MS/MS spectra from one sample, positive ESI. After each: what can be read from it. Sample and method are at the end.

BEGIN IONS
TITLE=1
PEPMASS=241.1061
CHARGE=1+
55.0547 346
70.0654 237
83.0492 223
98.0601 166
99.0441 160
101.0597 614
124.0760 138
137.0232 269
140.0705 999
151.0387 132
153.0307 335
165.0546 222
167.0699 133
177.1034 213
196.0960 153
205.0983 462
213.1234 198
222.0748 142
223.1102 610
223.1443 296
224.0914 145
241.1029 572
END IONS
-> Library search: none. Formula: undetermined. Low-mass fragments fit 70.0654 C4H8N+, 55.0547 C4H7+. Often a marker: 70.0654 (proline immonium); isomers are possible. Retention time: 62 s.

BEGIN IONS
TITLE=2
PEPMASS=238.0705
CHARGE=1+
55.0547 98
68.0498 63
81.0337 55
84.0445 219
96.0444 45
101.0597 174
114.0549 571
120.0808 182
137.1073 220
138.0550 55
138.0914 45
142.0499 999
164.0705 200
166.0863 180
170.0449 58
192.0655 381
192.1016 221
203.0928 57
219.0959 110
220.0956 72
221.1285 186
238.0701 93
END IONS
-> [M+H]+ of C11H11NO5; best candidate, uncertain: O=C(CN1C(=O)CCC1C(=O)O)c1ccco1. Class: Carboxylic acids and derivatives. Retention time: 63 s.
Peak assignments: 238.0701: C11H12NO5+ (precursor); 192.0655: C10H10NO3+; 170.0449: C7H8NO4+; 166.0863: C9H12NO2+; 164.0705: C9H10NO2+; 142.0499: C6H8NO3+; 138.0914: C8H12NO+; 138.0550: C7H8NO2+; 120.0808: C8H10N+; 114.0549: C5H8NO2+; 101.0597: C5H9O2+; 96.0444: C5H6NO+; 84.0445: C4H6NO+; 81.0337: C5H5O+; 68.0498: C4H6N+; 55.0547: C4H7+
Possible structures for C11H11NO5 [M+H]+ (probability): O=C(CN1C(=O)CCC1C(=O)O)c1ccco1 (0.55); something else (0.45)

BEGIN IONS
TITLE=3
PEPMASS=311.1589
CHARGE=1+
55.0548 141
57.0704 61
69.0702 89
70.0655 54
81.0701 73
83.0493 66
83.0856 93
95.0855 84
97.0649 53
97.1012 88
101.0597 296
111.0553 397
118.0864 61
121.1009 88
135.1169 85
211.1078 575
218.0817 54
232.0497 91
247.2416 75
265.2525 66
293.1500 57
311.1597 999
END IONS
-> Ion C15H23N2O5+, likely [M+H]+ of C15H22N2O5; structure open. This scan alone may not settle the call. Retention time: 63 s.
Peak assignments: 311.1597: C15H23N2O5+ (precursor); 293.1500: C15H21N2O4+; 218.0817: C12H12NO3+; 211.1078: C10H15N2O3+; 118.0864: C5H12NO2+; 111.0553: C5H7N2O+; 101.0597: C5H9O2+; 97.1012: C7H13+; 97.0649: C6H9O+; 95.0855: C7H11+; 83.0856: C6H11+; 83.0493: C5H7O+; 81.0701: C6H9+; 70.0655: C4H8N+; 69.0702: C5H9+; 57.0704: C4H9+; 55.0548: C4H7+

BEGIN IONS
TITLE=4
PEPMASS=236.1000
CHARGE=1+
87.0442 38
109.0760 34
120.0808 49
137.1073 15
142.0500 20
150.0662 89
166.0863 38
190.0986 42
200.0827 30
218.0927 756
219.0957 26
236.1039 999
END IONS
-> Tentative composition C11H14N3O3+. Retention time: 64 s.
Peak assignments: 236.1039: C11H14N3O3+ (precursor); 218.0927: C11H12N3O2+; 190.0986: C10H12N3O+; 166.0863: C9H12NO2+; 150.0662: C7H8N3O+; 120.0808: C8H10N+; 109.0760: C6H9N2+; 87.0442: C4H7O2+

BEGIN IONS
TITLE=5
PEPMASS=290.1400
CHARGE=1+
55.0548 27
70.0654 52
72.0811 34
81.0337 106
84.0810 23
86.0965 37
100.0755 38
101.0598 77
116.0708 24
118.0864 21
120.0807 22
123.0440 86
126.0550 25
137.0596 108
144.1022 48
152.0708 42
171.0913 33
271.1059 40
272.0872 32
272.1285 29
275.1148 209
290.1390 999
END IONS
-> Tentative composition C16H20NO4+. Retention time: 65 s.
Peak assignments: 290.1390: C16H20NO4+ (precursor); 275.1148: C15H17NO4+•; 272.1285: C16H18NO3+; 152.0708: C8H10NO2+; 144.1022: C7H14NO2+; 137.0596: C8H9O2+; 126.0550: C6H8NO2+; 123.0440: C7H7O2+; 120.0807: C8H10N+; 118.0864: C5H12NO2+; 116.0708: C5H10NO2+; 101.0598: C5H9O2+; 100.0755: C5H10NO+; 86.0965: C5H12N+; 84.0810: C5H10N+; 81.0337: C5H5O+; 72.0811: C4H10N+; 70.0654: C4H8N+; 55.0548: C4H7+

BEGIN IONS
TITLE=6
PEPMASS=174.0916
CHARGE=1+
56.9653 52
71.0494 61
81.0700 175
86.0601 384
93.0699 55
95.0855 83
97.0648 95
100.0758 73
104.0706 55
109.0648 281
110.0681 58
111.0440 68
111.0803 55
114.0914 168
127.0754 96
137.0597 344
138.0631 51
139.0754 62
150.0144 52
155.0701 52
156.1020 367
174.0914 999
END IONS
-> Tentative composition C11H12NO+. This scan alone may not settle the call. Retention time: 66 s.

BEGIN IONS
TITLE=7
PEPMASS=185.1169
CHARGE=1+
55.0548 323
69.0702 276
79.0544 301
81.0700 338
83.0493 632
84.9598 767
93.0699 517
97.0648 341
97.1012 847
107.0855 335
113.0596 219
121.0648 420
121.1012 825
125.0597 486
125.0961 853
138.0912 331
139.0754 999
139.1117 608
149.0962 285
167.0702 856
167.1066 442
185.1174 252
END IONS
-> Ion C10H17O3+, likely [M+H]+ of C10H16O3; structure open. Retention time: 67 s.
Peak assignments: 185.1174: C10H17O3+ (precursor); 167.1066: C10H15O2+; 149.0962: C10H13O+; 139.1117: C9H15O+; 139.0754: C8H11O2+; 125.0961: C8H13O+; 125.0597: C7H9O2+; 121.0648: C8H9O+; 113.0596: C6H9O2+; 107.0855: C8H11+; 97.1012: C7H13+; 97.0648: C6H9O+; 93.0699: C7H9+; 83.0493: C5H7O+; 81.0700: C6H9+; 79.0544: C6H7+; 69.0702: C5H9+; 55.0548: C4H7+

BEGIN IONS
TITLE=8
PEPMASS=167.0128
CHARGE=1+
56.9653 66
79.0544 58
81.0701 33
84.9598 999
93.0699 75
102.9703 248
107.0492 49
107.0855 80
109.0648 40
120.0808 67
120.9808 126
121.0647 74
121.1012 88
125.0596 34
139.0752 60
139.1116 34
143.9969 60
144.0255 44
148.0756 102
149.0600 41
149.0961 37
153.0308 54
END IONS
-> Probably not a sample metabolite as such: calcium adduct ion, CaC5H7N2O2+. This scan alone may not settle the call. Retention time: 67 s.

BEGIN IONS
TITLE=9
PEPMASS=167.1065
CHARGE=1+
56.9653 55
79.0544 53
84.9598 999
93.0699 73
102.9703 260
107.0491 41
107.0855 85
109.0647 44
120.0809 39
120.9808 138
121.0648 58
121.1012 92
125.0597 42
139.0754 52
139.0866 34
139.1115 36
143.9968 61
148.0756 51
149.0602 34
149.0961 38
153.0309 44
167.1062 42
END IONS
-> Ion C10H15O2+, likely [M+H]+ of C10H14O2; structure open. Much of the strong signal is not assigned to this ion. Retention time: 68 s.

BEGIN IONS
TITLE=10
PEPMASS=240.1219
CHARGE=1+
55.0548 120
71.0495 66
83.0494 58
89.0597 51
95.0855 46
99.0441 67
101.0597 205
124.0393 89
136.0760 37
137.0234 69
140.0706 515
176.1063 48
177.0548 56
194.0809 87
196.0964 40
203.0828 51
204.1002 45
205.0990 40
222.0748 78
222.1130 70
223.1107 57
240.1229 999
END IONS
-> Ion C12H18NO4+, likely [M+H]+ of C12H17NO4; structure open. Retention time: 68 s.
Peak assignments: 240.1229: C12H18NO4+ (precursor); 222.1130: C12H16NO3+; 196.0964: C10H14NO3+; 194.0809: C10H12NO3+; 177.0548: C10H9O3+; 176.1063: C11H14NO+; 140.0706: C7H10NO2+; 137.0234: C7H5O3+; 136.0760: C8H10NO+; 124.0393: C6H6NO2+; 101.0597: C5H9O2+; 99.0441: C5H7O2+; 95.0855: C7H11+; 89.0597: C4H9O2+; 83.0494: C5H7O+; 71.0495: C4H7O+; 55.0548: C4H7+

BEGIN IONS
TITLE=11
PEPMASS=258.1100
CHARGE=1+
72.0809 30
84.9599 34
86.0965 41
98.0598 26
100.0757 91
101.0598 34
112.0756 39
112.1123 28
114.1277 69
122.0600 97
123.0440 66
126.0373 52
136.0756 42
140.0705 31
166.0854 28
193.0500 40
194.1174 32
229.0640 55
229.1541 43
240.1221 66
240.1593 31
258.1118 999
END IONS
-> Tentative composition C13H17NNaO3+. Retention time: 68 s.
Peak assignments: 258.1118: C13H17NNaO3+ (precursor); 194.1174: C11H16NO2+; 166.0854: C9H12NO2+; 140.0705: C7H10NO2+; 136.0756: C8H10NO+; 123.0440: C7H7O2+; 122.0600: C7H8NO+; 112.1123: C7H14N+; 112.0756: C6H10NO+; 101.0598: C5H9O2+; 100.0757: C5H10NO+; 98.0598: C5H8NO+; 86.0965: C5H12N+; 72.0809: C4H10N+
Possible structures for C13H17NO3 [M+Na]+ (probability): romifenone, O=C(CCN1CCOCC1)c1ccccc1O (0.29); 3-(4-hydroxyphenyl)-1-morpholin-4-ylpropan-1-one, O=C(CCc1ccc(O)cc1)N1CCOCC1 (0.04); something else (0.67)

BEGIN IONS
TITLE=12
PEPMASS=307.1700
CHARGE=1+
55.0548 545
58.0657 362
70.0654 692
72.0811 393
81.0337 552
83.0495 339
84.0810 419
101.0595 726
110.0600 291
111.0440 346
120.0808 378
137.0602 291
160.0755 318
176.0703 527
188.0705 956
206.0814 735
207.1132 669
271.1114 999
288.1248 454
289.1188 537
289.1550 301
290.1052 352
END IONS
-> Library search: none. Formula: undetermined. Low-mass fragments fit 120.0808 C8H10N+, 84.0810 C5H10N+, 72.0811 C4H10N+, 70.0654 C4H8N+, 58.0657 C3H8N+, 55.0548 C4H7+. Often a marker: 120.0808 (phenylalanine immonium), 84.0810 (lysine or pipecolate immonium), 70.0654 (proline immonium); isomers are possible. Retention time: 69 s.

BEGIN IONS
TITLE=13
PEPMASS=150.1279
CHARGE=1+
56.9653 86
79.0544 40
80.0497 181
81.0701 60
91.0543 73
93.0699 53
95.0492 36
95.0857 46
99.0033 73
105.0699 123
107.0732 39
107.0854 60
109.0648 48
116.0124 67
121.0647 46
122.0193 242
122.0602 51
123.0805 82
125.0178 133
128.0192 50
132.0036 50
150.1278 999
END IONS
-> Composition C10H16N+; not identified further. Retention time: 70 s.

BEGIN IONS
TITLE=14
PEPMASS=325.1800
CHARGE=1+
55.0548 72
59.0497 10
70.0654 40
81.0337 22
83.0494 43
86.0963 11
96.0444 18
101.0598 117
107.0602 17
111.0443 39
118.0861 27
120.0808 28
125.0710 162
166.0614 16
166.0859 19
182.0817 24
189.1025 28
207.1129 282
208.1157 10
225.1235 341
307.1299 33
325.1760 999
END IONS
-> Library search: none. Formula candidates: C13H29N2O5S+ 0.44. Low-mass fragments fit 120.0808 C8H10N+, 118.0861 C5H12NO2+, 107.0602 C6H7N2+, 70.0654 C4H8N+, 55.0548 C4H7+. Retention time: 72 s.

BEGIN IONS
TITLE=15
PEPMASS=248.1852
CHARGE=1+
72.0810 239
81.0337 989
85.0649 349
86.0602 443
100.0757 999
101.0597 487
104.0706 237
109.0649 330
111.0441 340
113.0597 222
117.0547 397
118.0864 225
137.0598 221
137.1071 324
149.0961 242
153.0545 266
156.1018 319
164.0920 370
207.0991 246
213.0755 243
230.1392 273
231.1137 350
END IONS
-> Composition C12H26NO4+; not identified further. This scan alone may not settle the call. Retention time: 72 s.
Peak assignments: 164.0920: C6H14NO4+; 149.0961: C10H13O+; 117.0547: C5H9O3+; 113.0597: C6H9O2+; 111.0441: C6H7O2+; 109.0649: C7H9O+; 101.0597: C5H9O2+; 85.0649: C5H9O+; 81.0337: C5H5O+

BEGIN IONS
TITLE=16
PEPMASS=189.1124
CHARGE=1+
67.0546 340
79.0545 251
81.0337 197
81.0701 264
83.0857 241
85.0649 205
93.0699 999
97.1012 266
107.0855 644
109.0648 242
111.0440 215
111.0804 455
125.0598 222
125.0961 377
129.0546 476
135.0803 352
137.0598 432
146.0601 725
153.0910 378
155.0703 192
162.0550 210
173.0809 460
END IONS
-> Ion C9H17O4+, likely [M+H]+ of C9H16O4; structure open. Retention time: 73 s.
Peak assignments: 173.0809: C8H13O4+; 155.0703: C8H11O3+; 153.0910: C9H13O2+; 137.0598: C8H9O2+; 135.0803: C9H11O+; 129.0546: C6H9O3+; 125.0961: C8H13O+; 125.0598: C7H9O2+; 111.0804: C7H11O+; 111.0440: C6H7O2+; 109.0648: C7H9O+; 107.0855: C8H11+; 97.1012: C7H13+; 93.0699: C7H9+; 85.0649: C5H9O+; 83.0857: C6H11+; 81.0701: C6H9+; 81.0337: C5H5O+; 79.0545: C6H7+; 67.0546: C5H7+

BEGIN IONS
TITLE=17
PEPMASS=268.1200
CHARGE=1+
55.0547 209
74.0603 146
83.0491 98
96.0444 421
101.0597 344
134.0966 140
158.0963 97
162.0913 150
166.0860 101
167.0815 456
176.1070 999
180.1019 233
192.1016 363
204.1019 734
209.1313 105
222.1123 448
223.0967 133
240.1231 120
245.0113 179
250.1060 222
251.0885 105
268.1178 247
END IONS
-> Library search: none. Formula candidates: C13H19ClN3O+ 0.10. Low-mass fragments fit 158.0963 C11H12N+, 134.0966 C9H12N+, 74.0603 C3H8NO+, 55.0547 C4H7+. Retention time: 74 s.

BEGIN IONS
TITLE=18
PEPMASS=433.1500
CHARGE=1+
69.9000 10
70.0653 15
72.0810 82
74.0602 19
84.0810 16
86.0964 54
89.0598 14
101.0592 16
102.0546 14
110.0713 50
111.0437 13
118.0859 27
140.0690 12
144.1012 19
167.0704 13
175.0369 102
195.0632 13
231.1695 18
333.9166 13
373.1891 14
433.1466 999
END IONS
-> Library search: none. Formula: undetermined. Low-mass fragments fit 118.0859 C5H12NO2+, 102.0546 C4H8NO2+, 89.0598 C4H9O2+, 86.0964 C5H12N+, 84.0810 C5H10N+, 74.0602 C3H8NO+, 72.0810 C4H10N+, 70.0653 C4H8N+. Often a marker: 86.0964 (leucine or isoleucine immonium), 84.0810 (lysine or pipecolate immonium); isomers are possible. Retention time: 76 s.

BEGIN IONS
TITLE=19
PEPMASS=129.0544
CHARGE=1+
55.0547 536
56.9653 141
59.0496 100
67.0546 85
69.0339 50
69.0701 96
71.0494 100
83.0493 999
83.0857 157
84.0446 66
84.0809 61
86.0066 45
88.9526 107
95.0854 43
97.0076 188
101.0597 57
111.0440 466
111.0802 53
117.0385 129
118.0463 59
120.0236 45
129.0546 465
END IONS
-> Ion C6H9O3+, likely [M+H]+ of C6H8O3; structure open. Retention time: 76 s.
Peak assignments: 129.0546: C6H9O3+ (precursor); 111.0440: C6H7O2+; 101.0597: C5H9O2+; 83.0493: C5H7O+; 71.0494: C4H7O+; 69.0339: C4H5O+; 67.0546: C5H7+; 59.0496: C3H7O+; 55.0547: C4H7+

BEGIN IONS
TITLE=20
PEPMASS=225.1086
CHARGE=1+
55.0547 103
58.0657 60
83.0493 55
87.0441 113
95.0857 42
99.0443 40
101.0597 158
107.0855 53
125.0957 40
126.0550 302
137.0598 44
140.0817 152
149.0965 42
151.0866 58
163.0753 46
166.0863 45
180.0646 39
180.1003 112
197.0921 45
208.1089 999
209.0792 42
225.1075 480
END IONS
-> Tentative composition C10H18NaO4+. This scan alone may not settle the call. Retention time: 76 s.

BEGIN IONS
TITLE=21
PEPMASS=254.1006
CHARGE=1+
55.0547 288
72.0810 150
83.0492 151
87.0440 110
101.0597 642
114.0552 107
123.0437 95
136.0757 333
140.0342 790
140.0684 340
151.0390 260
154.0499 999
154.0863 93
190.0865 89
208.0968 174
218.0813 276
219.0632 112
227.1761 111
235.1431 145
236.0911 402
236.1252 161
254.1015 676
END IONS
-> Tentative composition C12H16NO5+. Retention time: 77 s.
Peak assignments: 254.1015: C12H16NO5+ (precursor); 236.0911: C12H14NO4+; 218.0813: C12H12NO3+; 208.0968: C11H14NO3+; 190.0865: C11H12NO2+; 154.0863: C8H12NO2+; 154.0499: C7H8NO3+; 151.0390: C8H7O3+; 140.0342: C6H6NO3+; 136.0757: C8H10NO+; 123.0437: C7H7O2+; 114.0552: C5H8NO2+; 101.0597: C5H9O2+; 87.0440: C4H7O2+; 83.0492: C5H7O+; 72.0810: C4H10N+; 55.0547: C4H7+

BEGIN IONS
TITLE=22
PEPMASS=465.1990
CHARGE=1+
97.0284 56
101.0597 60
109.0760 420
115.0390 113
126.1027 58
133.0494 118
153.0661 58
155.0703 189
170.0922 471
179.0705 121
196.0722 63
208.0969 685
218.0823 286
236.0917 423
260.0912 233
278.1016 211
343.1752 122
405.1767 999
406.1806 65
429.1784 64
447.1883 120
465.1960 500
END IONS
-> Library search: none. Formula candidates: C21H29N4O8+ 0.16. Mass differences fit H2O to 447.1883, C2H4O2 to 405.1767. Low-mass fragments fit 115.0390 C5H7O3+, 109.0760 C6H9N2+. Retention time: 77 s.

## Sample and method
Species: Homo sapiens
Acquired on: Q Exactive
Extract: ethanol-water (9:1)
Clinical group: healthy
Method: C18 positive ESI, Q Exactive
Material: feces
Dataset: Amerindians UrbanizationGradient
